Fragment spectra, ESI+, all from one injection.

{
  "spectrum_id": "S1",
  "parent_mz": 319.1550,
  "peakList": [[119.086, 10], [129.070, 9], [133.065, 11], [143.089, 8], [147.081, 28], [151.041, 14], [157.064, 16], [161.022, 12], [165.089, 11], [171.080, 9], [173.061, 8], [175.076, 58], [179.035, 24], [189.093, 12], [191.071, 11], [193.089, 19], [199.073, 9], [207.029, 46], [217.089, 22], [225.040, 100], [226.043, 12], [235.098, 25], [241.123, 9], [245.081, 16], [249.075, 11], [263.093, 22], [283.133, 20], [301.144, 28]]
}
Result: Ion formula C18H23O5+; adduct and structure open. Confidence 0.97. Elutes at 252 s.
Peaks:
- 119.086 = C9H11+
- 129.070 = C10H9+
- 133.065 = C9H9O+
- 147.081 = C10H11O+
- 151.041 = C8H7O3+
- 171.080 = C12H11O+
- 173.061 = C11H9O2+
- 175.076 = C11H11O2+
- 179.035 = C9H7O4+
- 189.093 = C12H13O2+
- 191.071 = C11H11O3+
- 207.029 = C10H7O5+
- 235.098 = C13H15O4+
- 241.123 = C16H17O2+
- 245.081 = C14H13O4+
- 263.093 = C14H15O5+
- 283.133 = C18H19O3+
- 301.144 = C18H21O4+

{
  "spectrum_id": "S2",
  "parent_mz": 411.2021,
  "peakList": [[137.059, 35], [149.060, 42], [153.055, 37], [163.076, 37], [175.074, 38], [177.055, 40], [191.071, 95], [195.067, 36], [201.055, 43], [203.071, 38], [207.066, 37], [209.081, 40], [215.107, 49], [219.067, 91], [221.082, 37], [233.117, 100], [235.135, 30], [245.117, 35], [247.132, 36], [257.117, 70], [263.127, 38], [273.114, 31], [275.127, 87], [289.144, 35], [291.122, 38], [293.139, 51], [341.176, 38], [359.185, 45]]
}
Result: Tentative composition C21H31O8+. Confidence 0.77. Elutes at 275 s.
Peaks:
- 149.060 = C9H9O2+
- 153.055 = C8H9O3+
- 163.076 = C10H11O2+
- 177.055 = C10H9O3+
- 191.071 = C11H11O3+
- 195.067 = C10H11O4+
- 203.071 = C12H11O3+
- 207.066 = C11H11O4+
- 209.081 = C11H13O4+
- 215.107 = C14H15O2+
- 219.067 = C12H11O4+
- 221.082 = C12H13O4+
- 235.135 = C14H19O3+
- 245.117 = C15H17O3+
- 289.144 = C17H21O4+
- 293.139 = C16H21O5+

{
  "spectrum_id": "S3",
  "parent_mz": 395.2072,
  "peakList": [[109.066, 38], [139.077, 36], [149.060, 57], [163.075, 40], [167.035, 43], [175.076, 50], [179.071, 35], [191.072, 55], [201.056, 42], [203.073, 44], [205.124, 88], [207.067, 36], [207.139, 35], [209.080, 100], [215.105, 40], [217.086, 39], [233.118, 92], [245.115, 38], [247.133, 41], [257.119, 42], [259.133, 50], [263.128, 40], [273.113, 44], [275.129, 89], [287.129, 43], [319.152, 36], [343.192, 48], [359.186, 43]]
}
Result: C21H31O7+; most likely C21H30O7 as [M+H]+. No structure assigned. Confidence 0.75. Elutes at 284 s.
Peaks:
- 109.066 = C7H9O+
- 139.077 = C8H11O2+
- 149.060 = C9H9O2+
- 167.035 = C8H7O4+
- 175.076 = C11H11O2+
- 179.071 = C10H11O3+
- 191.072 = C11H11O3+
- 201.056 = C12H9O3+
- 205.124 = C13H17O2+
- 207.067 = C11H11O4+
- 207.139 = C13H19O2+
- 217.086 = C13H13O3+
- 233.118 = C14H17O3+
- 247.133 = C15H19O3+
- 259.133 = C16H19O3+
- 263.128 = C15H19O4+
- 275.129 = C16H19O4+
- 359.186 = C21H27O5+

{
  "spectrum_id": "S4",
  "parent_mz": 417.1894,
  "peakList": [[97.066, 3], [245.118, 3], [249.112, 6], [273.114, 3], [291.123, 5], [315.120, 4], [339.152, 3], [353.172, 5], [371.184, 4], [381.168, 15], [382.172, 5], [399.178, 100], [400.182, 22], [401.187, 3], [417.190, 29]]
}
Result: C21H30NaO7+; most likely C21H30O7 as [M+Na]+. No structure assigned. Confidence 0.72. Elutes at 250 s.
Peaks:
- 249.112 = C12H18NaO4+
- 315.120 = C16H20NaO5+
- 399.178 = C21H28NaO6+
- 417.190 = C21H30NaO7+ (precursor)

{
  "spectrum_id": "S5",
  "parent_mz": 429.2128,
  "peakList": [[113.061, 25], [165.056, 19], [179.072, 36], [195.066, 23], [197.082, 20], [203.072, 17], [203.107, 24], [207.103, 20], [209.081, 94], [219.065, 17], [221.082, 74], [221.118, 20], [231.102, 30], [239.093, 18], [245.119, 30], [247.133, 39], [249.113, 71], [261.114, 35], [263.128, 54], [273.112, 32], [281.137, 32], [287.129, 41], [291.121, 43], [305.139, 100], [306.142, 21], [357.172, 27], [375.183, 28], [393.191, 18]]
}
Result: C21H33O9+; most likely C21H32O9 as [M+H]+. No structure assigned. Confidence 0.78. Elutes at 256 s.
Peaks:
- 113.061 = C6H9O2+
- 165.056 = C9H9O3+
- 179.072 = C10H11O3+
- 195.066 = C10H11O4+
- 197.082 = C10H13O4+
- 203.107 = C13H15O2+
- 207.103 = C12H15O3+
- 209.081 = C11H13O4+
- 219.065 = C12H11O4+
- 221.082 = C12H13O4+
- 221.118 = C13H17O3+
- 231.102 = C14H15O3+
- 239.093 = C12H15O5+
- 247.133 = C15H19O3+
- 249.113 = C14H17O4+
- 263.128 = C15H19O4+
- 357.172 = C21H25O5+
- 375.183 = C21H27O6+
- 393.191 = C21H29O7+

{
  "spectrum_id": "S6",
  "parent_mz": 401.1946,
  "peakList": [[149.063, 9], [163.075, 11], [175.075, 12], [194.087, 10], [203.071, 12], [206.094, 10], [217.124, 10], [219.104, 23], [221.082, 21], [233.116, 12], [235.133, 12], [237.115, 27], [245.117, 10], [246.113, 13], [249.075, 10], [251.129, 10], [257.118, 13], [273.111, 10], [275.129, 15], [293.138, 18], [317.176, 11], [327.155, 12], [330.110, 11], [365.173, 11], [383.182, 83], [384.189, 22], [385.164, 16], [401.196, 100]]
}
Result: Tentative composition C21H30NaO6+. Confidence 0.58. Elutes at 280 s.
Peaks:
- 163.075 = C10H11O2+
- 175.075 = C9H12NaO2+
- 203.071 = C12H11O3+
- 217.124 = C14H17O2+
- 219.104 = C13H15O3+
- 221.082 = C12H13O4+
- 233.116 = C12H18NaO3+
- 235.133 = C14H19O3+
- 245.117 = C13H18NaO3+
- 249.075 = C11H14NaO5+
- 251.129 = C14H19O4+
- 257.118 = C16H17O3+
- 273.111 = C14H18NaO4+
- 275.129 = C16H19O4+
- 293.138 = C14H22NaO5+
- 317.176 = C19H25O4+
- 330.110 = C16H19NaO6+•
- 385.164 = C20H26NaO6+
- 401.196 = C21H30NaO6+ (precursor)

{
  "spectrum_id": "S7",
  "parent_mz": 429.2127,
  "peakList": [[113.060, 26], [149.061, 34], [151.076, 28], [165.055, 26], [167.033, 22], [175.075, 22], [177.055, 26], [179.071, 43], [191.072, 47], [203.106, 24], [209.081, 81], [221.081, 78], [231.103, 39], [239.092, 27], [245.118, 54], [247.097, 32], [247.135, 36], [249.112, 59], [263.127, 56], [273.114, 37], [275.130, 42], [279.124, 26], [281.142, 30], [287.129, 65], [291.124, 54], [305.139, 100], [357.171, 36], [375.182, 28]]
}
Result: C21H33O9+; most likely C21H32O9 as [M+H]+. No structure assigned. Confidence 0.77. Elutes at 258 s.
Peaks:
- 113.060 = C6H9O2+
- 149.061 = C9H9O2+
- 151.076 = C9H11O2+
- 165.055 = C9H9O3+
- 177.055 = C10H9O3+
- 179.071 = C10H11O3+
- 191.072 = C11H11O3+
- 209.081 = C11H13O4+
- 231.103 = C14H15O3+
- 239.092 = C12H15O5+
- 247.135 = C15H19O3+
- 249.112 = C14H17O4+
- 279.124 = C15H19O5+
- 357.171 = C21H25O5+
- 375.182 = C21H27O6+

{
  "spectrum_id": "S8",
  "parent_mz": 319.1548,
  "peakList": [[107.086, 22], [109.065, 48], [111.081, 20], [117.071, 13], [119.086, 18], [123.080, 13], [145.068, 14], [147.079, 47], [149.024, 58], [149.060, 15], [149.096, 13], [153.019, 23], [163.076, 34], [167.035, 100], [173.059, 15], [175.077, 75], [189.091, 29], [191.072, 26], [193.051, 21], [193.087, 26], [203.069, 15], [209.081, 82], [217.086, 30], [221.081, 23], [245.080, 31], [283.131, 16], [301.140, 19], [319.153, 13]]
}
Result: C18H23O5+; most likely C18H22O5 as [M+H]+. No structure assigned. Confidence 0.86. Elutes at 283 s.
Peaks:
- 107.086 = C8H11+
- 109.065 = C7H9O+
- 111.081 = C7H11O+
- 117.071 = C9H9+
- 119.086 = C9H11+
- 149.024 = C8H5O3+
- 149.060 = C9H9O2+
- 149.096 = C10H13O+
- 153.019 = C7H5O4+
- 163.076 = C10H11O2+
- 167.035 = C8H7O4+
- 175.077 = C11H11O2+
- 189.091 = C12H13O2+
- 191.072 = C11H11O3+
- 193.051 = C10H9O4+
- 193.087 = C11H13O3+
- 209.081 = C11H13O4+
- 217.086 = C13H13O3+
- 221.081 = C12H13O4+
- 319.153 = C18H23O5+ (precursor)

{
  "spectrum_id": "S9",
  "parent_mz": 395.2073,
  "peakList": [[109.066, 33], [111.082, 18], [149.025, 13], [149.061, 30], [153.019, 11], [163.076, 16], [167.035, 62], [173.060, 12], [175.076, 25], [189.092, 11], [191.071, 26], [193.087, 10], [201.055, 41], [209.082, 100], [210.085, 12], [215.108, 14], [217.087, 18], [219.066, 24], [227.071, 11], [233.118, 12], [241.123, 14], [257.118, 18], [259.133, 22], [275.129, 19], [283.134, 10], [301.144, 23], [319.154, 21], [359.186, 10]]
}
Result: C21H31O7+; most likely C21H30O7 as [M+H]+. No structure assigned. Confidence 0.77. Elutes at 282 s.
Peaks:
- 109.066 = C7H9O+
- 111.082 = C7H11O+
- 149.025 = C8H5O3+
- 149.061 = C9H9O2+
- 153.019 = C7H5O4+
- 163.076 = C10H11O2+
- 167.035 = C8H7O4+
- 173.060 = C11H9O2+
- 175.076 = C11H11O2+
- 189.092 = C12H13O2+
- 191.071 = C11H11O3+
- 193.087 = C11H13O3+
- 201.055 = C12H9O3+
- 209.082 = C11H13O4+
- 215.108 = C14H15O2+
- 217.087 = C13H13O3+
- 219.066 = C12H11O4+
- 233.118 = C14H17O3+
- 259.133 = C16H19O3+
- 275.129 = C16H19O4+
- 283.134 = C18H19O3+
- 301.144 = C18H21O4+
- 319.154 = C18H23O5+
- 359.186 = C21H27O5+

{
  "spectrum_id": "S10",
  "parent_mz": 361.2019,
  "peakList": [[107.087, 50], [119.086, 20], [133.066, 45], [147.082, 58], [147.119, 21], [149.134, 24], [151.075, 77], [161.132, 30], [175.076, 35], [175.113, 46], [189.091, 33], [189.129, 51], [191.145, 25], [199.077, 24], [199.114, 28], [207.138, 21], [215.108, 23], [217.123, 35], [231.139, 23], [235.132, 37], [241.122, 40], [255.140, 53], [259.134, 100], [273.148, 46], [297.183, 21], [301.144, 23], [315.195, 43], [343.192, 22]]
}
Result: [M+H]+ of C21H28O5; best candidate, uncertain: Tricyclodehydroisohumulone, C=C(C)C1CC23C(O)=C(C(=O)CC(C)C)C(=O)C2(O)C(=O)CC3C1(C)C. Class: Prenol lipids. Confidence 0.65. Elutes at 267 s.
Peaks:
- 107.087 = C8H11+
- 119.086 = C9H11+
- 133.066 = C9H9O+
- 147.082 = C10H11O+
- 149.134 = C11H17+
- 161.132 = C12H17+
- 175.076 = C11H11O2+
- 175.113 = C12H15O+
- 189.129 = C13H17O+
- 199.077 = C13H11O2+
- 199.114 = C14H15O+
- 215.108 = C14H15O2+
- 217.123 = C14H17O2+
- 231.139 = C15H19O2+
- 241.122 = C16H17O2+
- 255.140 = C17H19O2+
- 259.134 = C16H19O3+
- 273.148 = C17H21O3+
- 301.144 = C18H21O4+
- 343.192 = C21H27O4+
Chance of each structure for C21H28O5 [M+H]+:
- Tricyclodehydroisohumulone, C=C(C)C1CC23C(O)=C(C(=O)CC(C)C)C(=O)C2(O)C(=O)CC3C1(C)C (65%)
- none of these (35%)

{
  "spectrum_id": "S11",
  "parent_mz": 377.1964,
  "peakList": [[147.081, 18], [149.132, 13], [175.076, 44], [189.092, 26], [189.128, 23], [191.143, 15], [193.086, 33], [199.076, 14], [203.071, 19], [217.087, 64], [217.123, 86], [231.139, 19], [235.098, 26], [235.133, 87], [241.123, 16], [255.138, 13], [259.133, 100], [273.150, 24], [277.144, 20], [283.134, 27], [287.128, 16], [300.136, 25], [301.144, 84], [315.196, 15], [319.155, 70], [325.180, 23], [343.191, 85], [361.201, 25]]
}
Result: C21H29O6+; most likely C21H28O6 as [M+H]+. No structure assigned. Confidence 0.79. Elutes at 282 s.
Peaks:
- 147.081 = C10H11O+
- 149.132 = C11H17+
- 175.076 = C11H11O2+
- 189.092 = C12H13O2+
- 189.128 = C13H17O+
- 191.143 = C13H19O+
- 193.086 = C11H13O3+
- 199.076 = C13H11O2+
- 203.071 = C12H11O3+
- 217.087 = C13H13O3+
- 217.123 = C14H17O2+
- 231.139 = C15H19O2+
- 235.098 = C13H15O4+
- 235.133 = C14H19O3+
- 241.123 = C16H17O2+
- 255.138 = C17H19O2+
- 259.133 = C16H19O3+
- 273.150 = C17H21O3+
- 277.144 = C16H21O4+
- 283.134 = C18H19O3+
- 287.128 = C17H19O4+
- 300.136 = C18H20O4+•
- 301.144 = C18H21O4+
- 315.196 = C20H27O3+
- 319.155 = C18H23O5+

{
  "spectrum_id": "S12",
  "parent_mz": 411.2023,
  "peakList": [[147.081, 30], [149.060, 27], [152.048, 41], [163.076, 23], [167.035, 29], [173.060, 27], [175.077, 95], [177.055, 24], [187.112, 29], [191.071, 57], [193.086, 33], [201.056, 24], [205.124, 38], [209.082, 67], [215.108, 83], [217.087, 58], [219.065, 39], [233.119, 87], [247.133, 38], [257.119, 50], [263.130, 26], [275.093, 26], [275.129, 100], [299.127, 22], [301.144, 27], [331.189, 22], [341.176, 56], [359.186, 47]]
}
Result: C21H31O8+; most likely C21H30O8 as [M+H]+. No structure assigned. Confidence 0.74. Elutes at 281 s.
Peaks:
- 147.081 = C10H11O+
- 149.060 = C9H9O2+
- 152.048 = C8H8O3+•
- 163.076 = C10H11O2+
- 167.035 = C8H7O4+
- 173.060 = C11H9O2+
- 175.077 = C11H11O2+
- 177.055 = C10H9O3+
- 187.112 = C13H15O+
- 191.071 = C11H11O3+
- 193.086 = C11H13O3+
- 201.056 = C12H9O3+
- 205.124 = C13H17O2+
- 209.082 = C11H13O4+
- 215.108 = C14H15O2+
- 217.087 = C13H13O3+
- 219.065 = C12H11O4+
- 233.119 = C14H17O3+
- 247.133 = C15H19O3+
- 263.130 = C15H19O4+
- 275.129 = C16H19O4+
- 301.144 = C18H21O4+

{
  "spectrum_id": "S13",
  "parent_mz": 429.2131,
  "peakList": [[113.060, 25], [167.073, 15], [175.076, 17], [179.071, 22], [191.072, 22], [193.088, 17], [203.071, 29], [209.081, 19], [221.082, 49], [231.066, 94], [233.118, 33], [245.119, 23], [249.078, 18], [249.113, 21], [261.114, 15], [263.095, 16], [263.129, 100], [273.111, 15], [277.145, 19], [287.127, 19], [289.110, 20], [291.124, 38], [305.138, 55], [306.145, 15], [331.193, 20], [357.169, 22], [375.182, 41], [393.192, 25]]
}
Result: Tentative composition C21H33O9+. Confidence 0.83. Elutes at 263 s.
Peaks:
- 113.060 = C6H9O2+
- 175.076 = C11H11O2+
- 179.071 = C10H11O3+
- 191.072 = C11H11O3+
- 193.088 = C11H13O3+
- 203.071 = C12H11O3+
- 209.081 = C11H13O4+
- 221.082 = C12H13O4+
- 231.066 = C13H11O4+
- 233.118 = C14H17O3+
- 249.113 = C14H17O4+
- 263.129 = C15H19O4+
- 277.145 = C16H21O4+
- 331.193 = C20H27O4+
- 375.182 = C21H27O6+
- 393.192 = C21H29O7+

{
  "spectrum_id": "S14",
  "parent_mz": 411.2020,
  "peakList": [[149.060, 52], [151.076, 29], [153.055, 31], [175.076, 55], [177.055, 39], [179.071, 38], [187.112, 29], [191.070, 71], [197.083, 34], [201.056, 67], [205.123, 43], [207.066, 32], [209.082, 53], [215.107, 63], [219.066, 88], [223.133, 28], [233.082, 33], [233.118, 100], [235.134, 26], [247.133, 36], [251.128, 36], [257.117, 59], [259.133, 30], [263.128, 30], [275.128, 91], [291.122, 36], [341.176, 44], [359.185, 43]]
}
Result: Tentative composition C21H31O8+. Confidence 0.77. Elutes at 270 s.
Peaks:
- 149.060 = C9H9O2+
- 151.076 = C9H11O2+
- 153.055 = C8H9O3+
- 175.076 = C11H11O2+
- 177.055 = C10H9O3+
- 179.071 = C10H11O3+
- 187.112 = C13H15O+
- 191.070 = C11H11O3+
- 197.083 = C10H13O4+
- 201.056 = C12H9O3+
- 205.123 = C13H17O2+
- 207.066 = C11H11O4+
- 209.082 = C11H13O4+
- 215.107 = C14H15O2+
- 219.066 = C12H11O4+
- 223.133 = C13H19O3+
- 233.082 = C13H13O4+
- 233.118 = C14H17O3+
- 235.134 = C14H19O3+
- 247.133 = C15H19O3+
- 251.128 = C14H19O4+
- 259.133 = C16H19O3+
- 275.128 = C16H19O4+

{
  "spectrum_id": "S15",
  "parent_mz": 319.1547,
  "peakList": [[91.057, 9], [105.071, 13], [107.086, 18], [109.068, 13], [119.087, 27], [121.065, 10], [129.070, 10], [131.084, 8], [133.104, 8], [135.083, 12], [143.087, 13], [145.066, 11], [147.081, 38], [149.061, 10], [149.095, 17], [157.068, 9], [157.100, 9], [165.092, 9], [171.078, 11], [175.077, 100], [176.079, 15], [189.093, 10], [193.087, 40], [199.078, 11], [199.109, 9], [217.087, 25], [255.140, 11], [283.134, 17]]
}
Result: C18H23O5+; most likely C18H22O5 as [M+H]+. No structure assigned. Confidence 0.82. Elutes at 276 s.
Peaks:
- 105.071 = C8H9+
- 107.086 = C8H11+
- 121.065 = C8H9O+
- 129.070 = C10H9+
- 143.087 = C11H11+
- 145.066 = C10H9O+
- 147.081 = C10H11O+
- 149.061 = C9H9O2+
- 165.092 = C10H13O2+
- 175.077 = C11H11O2+
- 189.093 = C12H13O2+
- 193.087 = C11H13O3+
- 217.087 = C13H13O3+
- 255.140 = C17H19O2+
- 283.134 = C18H19O3+

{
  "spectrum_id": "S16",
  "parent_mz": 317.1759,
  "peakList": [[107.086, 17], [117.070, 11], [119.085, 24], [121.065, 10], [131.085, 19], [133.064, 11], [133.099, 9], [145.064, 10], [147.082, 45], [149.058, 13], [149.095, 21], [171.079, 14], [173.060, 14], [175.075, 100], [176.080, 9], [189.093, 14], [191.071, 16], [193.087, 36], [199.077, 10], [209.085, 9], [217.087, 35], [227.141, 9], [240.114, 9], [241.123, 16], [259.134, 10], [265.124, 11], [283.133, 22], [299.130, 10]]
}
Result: Tentative composition C19H25O4+. Confidence 0.86. Elutes at 275 s.
Peaks:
- 107.086 = C8H11+
- 117.070 = C9H9+
- 121.065 = C8H9O+
- 131.085 = C10H11+
- 147.082 = C10H11O+
- 173.060 = C11H9O2+
- 189.093 = C12H13O2+
- 191.071 = C11H11O3+
- 193.087 = C11H13O3+
- 199.077 = C13H11O2+
- 217.087 = C13H13O3+
- 241.123 = C16H17O2+
- 259.134 = C16H19O3+
- 265.124 = C18H17O2+
- 283.133 = C18H19O3+

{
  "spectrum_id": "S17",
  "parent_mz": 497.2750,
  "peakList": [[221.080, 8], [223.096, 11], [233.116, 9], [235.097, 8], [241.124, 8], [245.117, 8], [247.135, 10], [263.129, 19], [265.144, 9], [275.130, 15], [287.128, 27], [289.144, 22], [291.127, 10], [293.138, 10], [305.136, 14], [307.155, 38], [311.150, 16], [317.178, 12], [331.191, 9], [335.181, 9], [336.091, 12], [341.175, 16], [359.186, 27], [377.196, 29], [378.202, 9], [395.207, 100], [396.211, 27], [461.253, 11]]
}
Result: Ion formula C26H41O9+; adduct and structure open. This scan alone may not settle the call. Confidence 0.96. Elutes at 273 s.
Peaks:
- 223.096 = C12H15O4+
- 235.097 = C13H15O4+
- 241.124 = C16H17O2+
- 247.135 = C15H19O3+
- 263.129 = C15H19O4+
- 265.144 = C15H21O4+
- 275.130 = C16H19O4+
- 289.144 = C17H21O4+
- 307.155 = C17H23O5+
- 311.150 = C16H23O6+
- 331.191 = C20H27O4+
- 377.196 = C21H29O6+
- 395.207 = C21H31O7+
- 461.253 = C26H37O7+

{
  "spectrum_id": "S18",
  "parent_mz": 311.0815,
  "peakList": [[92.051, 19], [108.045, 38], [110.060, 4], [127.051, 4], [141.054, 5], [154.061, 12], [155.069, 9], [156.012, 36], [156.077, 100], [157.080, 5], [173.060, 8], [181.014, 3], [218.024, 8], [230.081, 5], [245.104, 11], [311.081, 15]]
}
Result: Likely Sulfadimethoxine, COc1cc(NS(=O)(=O)c2ccc(N)cc2)nc(OC)n1 (C12H14N4O4S, [M+H]+). Class: Benzene and substituted derivatives. Confidence 0.79. Elutes at 263 s.
Peaks:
- 92.051 = C6H6N+ from *c1ccc(N)cc1
- 108.045 = C6H6NO+
- 154.061 = C6H8N3O2+ from *Nc1cc(OC)nc(OC)n1
- 156.012 = C6H6NO2S+ from *S(=O)(=O)c1ccc(N)cc1
- 156.077 = C6H10N3O2+ from *Nc1cc(OC)nc(OC)n1
- 218.024 = C6H8N3O4S+ from *S(=O)(=O)Nc1cc(OC)nc(OC)n1
- 245.104 = C12H13N4O2+
- 311.081 = C12H15N4O4S+ (precursor)
Chance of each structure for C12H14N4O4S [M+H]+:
- Sulfadimethoxine, COc1cc(NS(=O)(=O)c2ccc(N)cc2)nc(OC)n1 (79%)
- sulphamoprine, COc1cc(OC)nc(NS(=O)(=O)c2ccc(N)cc2)n1 (9%)
- Sulfadoxine, COc1ncnc(NS(=O)(=O)c2ccc(N)cc2)c1OC (5%)
- none of these (7%)

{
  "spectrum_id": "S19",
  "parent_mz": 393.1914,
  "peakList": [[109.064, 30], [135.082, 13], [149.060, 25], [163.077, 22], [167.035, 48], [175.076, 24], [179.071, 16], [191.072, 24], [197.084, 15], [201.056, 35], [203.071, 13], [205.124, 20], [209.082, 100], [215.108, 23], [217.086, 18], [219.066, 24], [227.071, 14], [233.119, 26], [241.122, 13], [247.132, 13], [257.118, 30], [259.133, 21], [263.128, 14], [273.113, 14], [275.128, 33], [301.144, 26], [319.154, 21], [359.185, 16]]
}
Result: Tentative composition C21H29O7+. Confidence 0.63. Elutes at 281 s.
Peaks:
- 109.064 = C7H9O+
- 149.060 = C9H9O2+
- 163.077 = C10H11O2+
- 167.035 = C8H7O4+
- 175.076 = C11H11O2+
- 179.071 = C10H11O3+
- 191.072 = C11H11O3+
- 201.056 = C12H9O3+
- 203.071 = C12H11O3+
- 205.124 = C13H17O2+
- 209.082 = C11H13O4+
- 215.108 = C14H15O2+
- 217.086 = C13H13O3+
- 219.066 = C12H11O4+
- 233.119 = C14H17O3+
- 241.122 = C16H17O2+
- 257.118 = C16H17O3+
- 259.133 = C16H19O3+
- 263.128 = C15H19O4+
- 273.113 = C16H17O4+
- 275.128 = C16H19O4+
- 301.144 = C18H21O4+

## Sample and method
Source given for the study: food fermentation metagenome
Acquired on: maXis
Preparation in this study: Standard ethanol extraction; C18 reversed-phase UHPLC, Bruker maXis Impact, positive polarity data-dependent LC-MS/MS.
Sample: material: Grain_mixtures_zoo_foods_other_plant; dose: 10 uL injection; method: maXis Impact, C18 RP-UHPLC, positive mode LC-MS/MS; extract: ethanol; food description: Styrian Golding hops pellet
Dataset: GFOP - Food - Plate4 fermented
Repository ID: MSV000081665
